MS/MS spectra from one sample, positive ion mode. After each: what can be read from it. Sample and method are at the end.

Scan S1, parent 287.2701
MZ 97.0604 INT 66 / MZ 111.0481 INT 61 / MZ 149.0988 INT 66 / MZ 226.2146 INT 843 = C14H28NO+ loss of C2H7NO / MZ 227.2261 INT 48 / MZ 261.1855 INT 64 / MZ 269.2056 INT 70 / MZ 270.2331 INT 78 / MZ 285.2617 INT 85 / MZ 287.2697 INT 999 = C16H35N2O2+ (precursor)
Annotation: Ion formula probably C16H35N2O2+. A better scan would help confirm this. (p = 0.79). It comes off at 274 s.

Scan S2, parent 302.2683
MZ 183.1765 INT 50 / MZ 200.2001 INT 33 / MZ 234.2199 INT 35 / MZ 236.2376 INT 151 = C16H30N+ loss of CH6O3 / MZ 264.2339 INT 63 / MZ 266.2483 INT 999 = C17H32NO+ loss of 2 H2O / MZ 267.2510 INT 144 / MZ 284.2588 INT 286 = C17H34NO2+ loss of H2O / MZ 285.2598 INT 36 / MZ 302.2702 INT 266 = C17H36NO3+ (precursor)
Annotation: Tentatively the lipid SPB 17:1;O3 (C17H35NO3, [M+H]+). (p = 0.67). It comes off at 275 s.

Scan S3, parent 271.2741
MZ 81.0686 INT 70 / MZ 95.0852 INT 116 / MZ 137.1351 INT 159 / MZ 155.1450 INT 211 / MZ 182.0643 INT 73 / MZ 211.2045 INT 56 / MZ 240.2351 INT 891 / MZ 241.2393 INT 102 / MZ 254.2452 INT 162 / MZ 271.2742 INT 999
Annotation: Ion formula probably C16H35N2O+. A better scan would help confirm this. It comes off at 279 s.

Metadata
Source: Homo sapiens
MS platform: maXis
Preparation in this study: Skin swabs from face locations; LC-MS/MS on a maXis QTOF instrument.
Material: facial skin swab
Treatment: Colgate facial cleanser
Time: day 14, 88 hours after use
Title: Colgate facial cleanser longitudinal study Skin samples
Tags: Facial cleanser, skin, temporal
